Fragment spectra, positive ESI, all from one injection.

dict(spectrum="F1", parentMz=302.1589, productMz=[61.0289,69.0340,85.0288,86.0966,88.0192,91.0393,93.1155,97.0281,102.0623,105.0699,127.0386,145.0490,163.0387,163.0594,172.9347,237.9070,256.7533,261.7986], abundance=[0.09,0.13,0.89,0.08,0.05,0.06,0.05,0.07,0.06,1.00,0.29,0.57,0.07,0.91,0.06,0.09,0.06,0.05], assignment=["C2H5O2+","C4H5O+","C4H5O2+","","","C3H7O3+","","C5H5O2+","","C8H9+","C6H7O3+","C6H9O4+","C9H7O3+","","","","",""])
-> Likely Phenylethyl 2-Glucoside, OCC1OC(OCCc2ccccc2)C(O)C(O)C1O or a close isomer (C14H20O6, [M+NH4]+). Likely class: Organooxygen compounds. Estimated probability 0.87. Observed at 1.4 min.
Possible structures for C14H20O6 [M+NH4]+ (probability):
- Phenylethyl 2-Glucoside, OCC1OC(OCCc2ccccc2)C(O)C(O)C1O (0.87)
- not listed (0.13)

dict(spectrum="F2", parentMz=283.1286, charge="1+", productMz=[86.0970,153.0656,174.0911,181.0496,191.0699,191.1174,209.1283,211.0866,220.0964,237.1230,237.1601,265.1190,283.1300], abundance=[0.20,0.06,0.05,0.18,0.13,0.36,0.08,0.05,0.06,1.00,0.04,0.06,0.21], assignment=["C5H12N+","C7H9N2O2+","C11H12NO+","C9H9O4+","C11H11O3+ (loss of C2H8N2O2)","C11H15N2O+ (loss of C2H4O4)","C11H17N2O2+ (loss of C2H2O3)","C13H11N2O+ (loss of H8O4)","","C12H17N2O3+ (loss of CH2O2)","","C13H17N2O4+ (loss of H2O)","precursor"])
-> Ion C13H19N2O5+, likely [M+H]+ of C13H18N2O5; structure open. Likely class: Carboxylic acids and derivatives. Estimated probability 0.74. Observed at 1.4 min.

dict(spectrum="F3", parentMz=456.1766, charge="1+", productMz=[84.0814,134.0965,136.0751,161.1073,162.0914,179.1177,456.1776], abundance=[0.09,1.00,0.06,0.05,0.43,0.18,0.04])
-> Fragments with one fitting formula: 161.1073 C10H13N2+, 134.0965 C9H12N+, 84.0814 C5H10N+. Observed at 1.4 min.

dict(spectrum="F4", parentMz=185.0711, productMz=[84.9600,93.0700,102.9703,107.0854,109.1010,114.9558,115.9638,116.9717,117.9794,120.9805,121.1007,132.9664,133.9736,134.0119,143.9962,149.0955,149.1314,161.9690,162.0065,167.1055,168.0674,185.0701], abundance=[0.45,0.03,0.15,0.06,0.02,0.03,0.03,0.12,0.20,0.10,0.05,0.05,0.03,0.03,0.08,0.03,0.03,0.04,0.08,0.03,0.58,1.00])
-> Tentative composition C11H9N2O+. May be an in-source fragment. Observed at 1.4 min.

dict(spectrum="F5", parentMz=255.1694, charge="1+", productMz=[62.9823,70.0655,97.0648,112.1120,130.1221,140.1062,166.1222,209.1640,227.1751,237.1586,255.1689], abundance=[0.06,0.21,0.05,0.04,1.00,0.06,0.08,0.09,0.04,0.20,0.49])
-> Mass differences fit H2O to 237.1586. Fragments with one fitting formula: 97.0648 C6H9O+, 70.0655 C4H8N+. Possible markers: 70.0655 (proline immonium). Observed at 1.5 min.

dict(spectrum="F6", parentMz=272.1481, charge="1+", productMz=[55.9593,60.9393,81.0705,84.9604,86.0607,87.0447,95.0860,99.0808,101.9658,105.0703,107.0859,123.0807,133.0648,135.1170,151.0754,177.0785,192.9111,208.1327,210.9211,226.1069,238.9162,244.1197,266.9111,272.1492], abundance=[0.05,0.05,0.24,0.28,0.93,0.16,0.32,0.17,0.06,0.10,0.08,0.53,0.11,0.06,1.00,0.06,0.14,0.08,0.15,0.10,0.08,0.10,0.19,0.20], assignment=["","","C6H9+","","C4H8NO+","C4H7O2+","C7H11+","C6H11O+","","C8H9+","C8H11+","C8H11O+","C9H9O+","C10H15+","C9H11O2+","","","C12H18NO2+ (loss of CH2O2 + H2O)","","","","","","precursor"])
-> Ion C13H22NO5+, likely [M+H]+ of C13H21NO5; structure open. Estimated probability 0.72. Observed at 1.5 min.

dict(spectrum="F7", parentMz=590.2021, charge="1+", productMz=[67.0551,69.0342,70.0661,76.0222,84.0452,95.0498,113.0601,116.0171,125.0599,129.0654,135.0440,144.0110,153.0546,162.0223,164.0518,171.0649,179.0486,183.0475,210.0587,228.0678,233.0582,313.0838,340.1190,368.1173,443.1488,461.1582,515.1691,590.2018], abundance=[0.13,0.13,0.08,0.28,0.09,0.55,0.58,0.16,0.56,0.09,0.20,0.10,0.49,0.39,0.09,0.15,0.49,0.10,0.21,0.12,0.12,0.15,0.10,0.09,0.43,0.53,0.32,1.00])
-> Fragments with one fitting formula: 125.0599 C7H9O2+, 113.0601 C6H9O2+, 95.0498 C6H7O+, 84.0452 C4H6NO+, 69.0342 C4H5O+. Possible markers: 84.0452 (glutamate or glutamine fragment). Observed at 1.5 min.

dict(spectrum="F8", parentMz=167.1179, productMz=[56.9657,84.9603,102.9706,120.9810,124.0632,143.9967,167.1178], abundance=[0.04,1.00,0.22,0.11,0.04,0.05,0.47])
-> Tentative composition C9H15N2O+. May be an in-source fragment. Some main peaks are unassigned, so the spectrum may be mixed. Observed at 1.5 min.

dict(spectrum="F9", parentMz=251.1851, charge="1+", productMz=[57.0342,59.0499,69.0341,117.0911,191.0700,233.0801], abundance=[0.05,1.00,0.06,0.17,0.11,0.05], assignment=["C3H5O+","C3H7O+","C4H5O+","C6H13O2+","",""])
-> Tentatively Tetrapropylene glycol, CC(O)COC(C)COC(C)COC(C)CO (C12H26O5, [M+H]+). Likely class: Organooxygen compounds. Estimated probability 0.51. Observed at 1.5 min.
Possible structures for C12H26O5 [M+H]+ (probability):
- Tetrapropylene glycol, CC(O)COC(C)COC(C)COC(C)CO (0.51)
- CC(O)COCC(C)OC(C)COCC(C)O (0.07)
- 1-[2-[2-(2-hydroxypropoxy)propoxy]propoxy]propan-2-ol, CC(O)COCC(C)OCC(C)OCC(C)O (0.06)
- 3-[3-[3-(3-hydroxypropoxy)propoxy]propoxy]propan-1-ol, OCCCOCCCOCCCOCCCO (0.04)
- not listed (0.32)

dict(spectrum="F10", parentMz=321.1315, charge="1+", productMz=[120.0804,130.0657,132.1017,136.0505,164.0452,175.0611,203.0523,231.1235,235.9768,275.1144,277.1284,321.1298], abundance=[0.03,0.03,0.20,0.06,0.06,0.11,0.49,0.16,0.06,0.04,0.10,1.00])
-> Fragments with one fitting formula: 164.0452 C7H6N3O2+, 130.0657 C9H8N+, 120.0804 C8H10N+. Observed at 1.6 min.

dict(spectrum="F11", parentMz=246.0733, charge="1+", productMz=[123.0415,152.9454,162.8334,166.0932,167.1465,191.8241,202.0833,246.0729], abundance=[0.55,0.05,0.04,0.05,0.04,0.05,0.23,1.00], assignment=["C5H8NaO2+","","","","","","","precursor"])
-> Tentative composition C11H13NNaO4+. Estimated probability 0.79. Observed at 1.6 min.
Possible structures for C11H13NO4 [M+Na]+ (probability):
- CC(NC(=O)OCc1ccccc1)C(=O)O (0.26)
- not listed (0.74)

dict(spectrum="F12", parentMz=213.1597, productMz=[55.0551,72.0814,79.0547,83.0497,86.0969,100.0761,101.0601,107.0857,109.0648,111.0805,113.0598,114.0913,125.0595,135.0802,139.0387,139.0750,139.1115,140.1432,153.0546,163.0750,165.0908,167.0700,167.1063,168.1382,185.0705,185.1644,195.1013,213.1591], abundance=[0.21,0.49,0.11,0.26,0.69,0.09,0.14,0.22,0.13,0.10,0.11,0.09,0.15,0.17,0.47,0.28,0.17,0.51,0.09,0.15,0.09,0.27,0.23,0.11,0.12,0.31,1.00,0.56], assignment=["C4H7+","C4H10N+","C6H7+","C5H7O+","C5H12N+","C5H10NO+","C5H9O2+","C8H11+","C7H9O+","C7H11O+","C6H9O2+","C6H12NO+ (loss of C5H9NO)","C7H9O2+ (loss of C4H12N2)","C9H11O+ (loss of C2H10N2O)","","C8H11O2+ (loss of C3H10N2)","C9H15O+ (loss of C2H6N2O)","C9H18N+ (loss of C2H3NO2)","","","","","C10H15O2+ (loss of CH6N2)","C10H18NO+ (loss of CH3NO)","","C10H21N2O+ (loss of CO)","","precursor"])
-> Tentative composition C11H21N2O2+. Likely class: Carboxylic acids and derivatives. Estimated probability 0.84. Observed at 1.6 min.
Possible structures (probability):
- Valylleucine, CC(C)CC(NC(=O)C(N)C(C)C)C(=O)O as [M+H-H2O]+ (0.08)
- 3-[(2S)-butan-2-yl]-6-propan-2-ylpiperazine-2,5-dione, CCC(C)C1NC(=O)C(C(C)C)NC1=O as [M+H]+ (0.04)
- not listed (0.88)

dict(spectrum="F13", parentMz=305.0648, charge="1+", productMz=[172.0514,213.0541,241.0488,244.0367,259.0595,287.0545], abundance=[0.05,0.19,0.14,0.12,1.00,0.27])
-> Ion C15H13O7+, likely [M+H]+ of C15H12O7; structure open. Observed at 1.6 min.

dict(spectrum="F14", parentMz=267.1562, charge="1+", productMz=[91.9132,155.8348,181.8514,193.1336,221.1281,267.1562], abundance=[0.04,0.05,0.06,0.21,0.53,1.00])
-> No confident match or formula. Observed at 1.6 min.

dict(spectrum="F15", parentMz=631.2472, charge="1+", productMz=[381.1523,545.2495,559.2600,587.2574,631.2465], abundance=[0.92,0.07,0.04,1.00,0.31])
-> Tentative composition C30H36N6NaO8+. This ion alone may not settle the call. Observed at 1.7 min.

dict(spectrum="F16", parentMz=256.1537, productMz=[84.9601,105.0701,133.0647,137.0958,158.9274,161.0598,165.0905,176.9380,193.0856,194.9486,204.9327,210.1478,211.0959,222.9430,232.9277,250.9378], abundance=[0.13,0.18,0.43,0.17,0.06,0.14,0.14,0.13,1.00,0.06,0.05,0.04,0.52,0.07,0.09,0.18], assignment=["","C8H9+","C9H9O+","C9H13O+","","C10H9O2+ (loss of C3H13NO2)","C10H13O2+ (loss of C3H9NO2)","","C11H13O3+ (loss of C2H9NO)","","","","","","",""])
-> Tentative composition C13H22NO4+. Estimated probability 0.81. Observed at 1.7 min.

dict(spectrum="F17", parentMz=270.1695, charge="1+", productMz=[56.0503,67.0548,81.0705,84.0446,84.0813,95.0857,99.0806,102.0916,105.0704,116.9245,123.0807,133.0647,141.0908,151.0750,152.0701,170.0809,252.1585,270.1692], abundance=[0.04,0.04,0.26,0.05,0.81,0.27,0.12,0.81,0.06,0.05,0.30,0.06,0.05,0.30,0.06,0.24,0.92,1.00], assignment=["C3H6N+","C5H7+","C6H9+","C4H6NO+","C5H10N+","C7H11+","C6H11O+","C5H12NO+","C8H9+","","C8H11O+","C9H9O+","C8H13O2+","C9H11O2+","C8H10NO2+","C8H12NO3+","","precursor"])
-> Ion C14H24NO4+, likely [M+H]+ of C14H23NO4; structure open. Estimated probability 0.96. Observed at 1.7 min.

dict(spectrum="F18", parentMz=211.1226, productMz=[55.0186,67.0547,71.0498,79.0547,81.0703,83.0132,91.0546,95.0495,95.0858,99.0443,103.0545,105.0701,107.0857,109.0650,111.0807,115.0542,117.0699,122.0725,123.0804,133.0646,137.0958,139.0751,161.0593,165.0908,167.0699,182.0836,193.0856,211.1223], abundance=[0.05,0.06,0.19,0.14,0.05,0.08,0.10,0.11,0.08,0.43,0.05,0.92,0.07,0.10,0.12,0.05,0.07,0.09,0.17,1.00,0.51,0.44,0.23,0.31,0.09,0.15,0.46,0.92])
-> Fragments with one fitting formula: 117.0699 C9H9+, 115.0542 C9H7+, 107.0857 C8H11+, 105.0701 C8H9+, 103.0545 C8H7+, 95.0858 C7H11+, 91.0546 C7H7+, 81.0703 C6H9+, 79.0547 C6H7+, 67.0547 C5H7+. Observed at 1.7 min.

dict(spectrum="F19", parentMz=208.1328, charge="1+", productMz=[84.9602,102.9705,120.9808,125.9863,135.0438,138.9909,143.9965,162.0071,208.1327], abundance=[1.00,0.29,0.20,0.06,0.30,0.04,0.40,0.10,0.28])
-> Ion formula C12H18NO2+; adduct and structure open. May be an in-source fragment. Some main peaks are unassigned, so the spectrum may be mixed. Observed at 1.7 min.

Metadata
Organism or sample type: Solanum tuberosum
Acquired on: Orbitrap
Material: tuber skin (periderm)
Extract: methanol with 1% acetic acid
Keywords: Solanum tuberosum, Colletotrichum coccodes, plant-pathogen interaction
